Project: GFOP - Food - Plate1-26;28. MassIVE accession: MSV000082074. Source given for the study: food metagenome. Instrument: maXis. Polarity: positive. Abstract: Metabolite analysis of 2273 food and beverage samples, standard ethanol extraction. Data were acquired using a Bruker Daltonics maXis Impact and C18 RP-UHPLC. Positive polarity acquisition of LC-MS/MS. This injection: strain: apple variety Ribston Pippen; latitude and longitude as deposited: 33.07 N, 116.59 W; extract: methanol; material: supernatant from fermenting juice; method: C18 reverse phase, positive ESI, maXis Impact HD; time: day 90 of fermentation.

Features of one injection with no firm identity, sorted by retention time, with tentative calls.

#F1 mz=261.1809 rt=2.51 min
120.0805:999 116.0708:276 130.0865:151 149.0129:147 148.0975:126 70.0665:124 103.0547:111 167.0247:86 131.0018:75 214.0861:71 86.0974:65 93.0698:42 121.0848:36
Fragments with one fitting formula: 130.0865 C6H12NO2+, 116.0708 C5H10NO2+. Candidate ion formulas, none certain: C12H25N2O4+ 0.40.

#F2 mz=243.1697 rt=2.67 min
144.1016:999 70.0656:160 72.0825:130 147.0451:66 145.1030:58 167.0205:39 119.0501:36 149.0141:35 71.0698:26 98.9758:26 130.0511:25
Tentatively CCOC(=O)C1CCCN1C(=O)C(N)C(C)C or a related isomer (C12H22N2O3, [M+H]+). Likely class: Carboxylic acids and derivatives. Confidence 0.63.
Structure candidates for C12H22N2O3 [M+H]+, most likely first: CCOC(=O)C1CCCN1C(=O)C(N)C(C)C, p=0.63; other, p=0.37
Assigned peaks: m/z 70.0656 C4H8N+; m/z 144.1016 C7H14NO2+ (C5H9NO lost)

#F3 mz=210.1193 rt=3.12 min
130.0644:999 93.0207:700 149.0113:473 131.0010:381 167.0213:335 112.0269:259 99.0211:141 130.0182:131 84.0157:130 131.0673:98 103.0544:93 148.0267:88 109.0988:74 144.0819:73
Not annotated.

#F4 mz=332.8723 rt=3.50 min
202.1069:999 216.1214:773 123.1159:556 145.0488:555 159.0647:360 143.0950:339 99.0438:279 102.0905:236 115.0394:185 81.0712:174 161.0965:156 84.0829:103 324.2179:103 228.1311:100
Fragments with one fitting formula: 123.1159 C9H15+, 115.0394 C5H7O3+, 99.0438 C5H7O2+.

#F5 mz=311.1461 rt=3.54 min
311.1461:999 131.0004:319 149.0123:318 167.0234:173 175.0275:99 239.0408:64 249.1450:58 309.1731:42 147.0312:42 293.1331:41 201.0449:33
Ion formula C14H24NaO6+; adduct and structure open. This ion alone may not settle the call.

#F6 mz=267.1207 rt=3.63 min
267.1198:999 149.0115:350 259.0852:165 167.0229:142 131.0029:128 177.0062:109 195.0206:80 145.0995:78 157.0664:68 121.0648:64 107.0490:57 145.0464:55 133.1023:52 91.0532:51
Ion formula probably C12H20NaO5+. This ion alone may not settle the call.

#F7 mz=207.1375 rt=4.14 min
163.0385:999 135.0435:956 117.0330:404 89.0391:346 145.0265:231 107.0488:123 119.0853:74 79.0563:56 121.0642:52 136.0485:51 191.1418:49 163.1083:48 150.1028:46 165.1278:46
Likely formula C13H18O2 ([M+H]+, ion C13H19O2+). Some main peaks are unassigned, so the spectrum may be mixed.

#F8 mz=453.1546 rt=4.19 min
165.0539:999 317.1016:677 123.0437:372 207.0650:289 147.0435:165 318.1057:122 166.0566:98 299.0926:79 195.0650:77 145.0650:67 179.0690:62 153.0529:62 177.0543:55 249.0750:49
Fragments with one fitting formula: 123.0437 C7H7O2+.

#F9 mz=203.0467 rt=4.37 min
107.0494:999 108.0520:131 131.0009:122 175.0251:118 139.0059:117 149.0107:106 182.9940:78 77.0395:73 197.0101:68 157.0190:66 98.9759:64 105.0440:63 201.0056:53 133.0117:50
Fragments with one fitting formula: 107.0494 C7H7O+.

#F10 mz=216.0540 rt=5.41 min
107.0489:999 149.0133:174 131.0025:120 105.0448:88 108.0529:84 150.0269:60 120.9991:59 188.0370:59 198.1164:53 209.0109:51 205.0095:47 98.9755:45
Fragments with one fitting formula: 107.0489 C7H7O+, 105.0448 C6H5N2+.
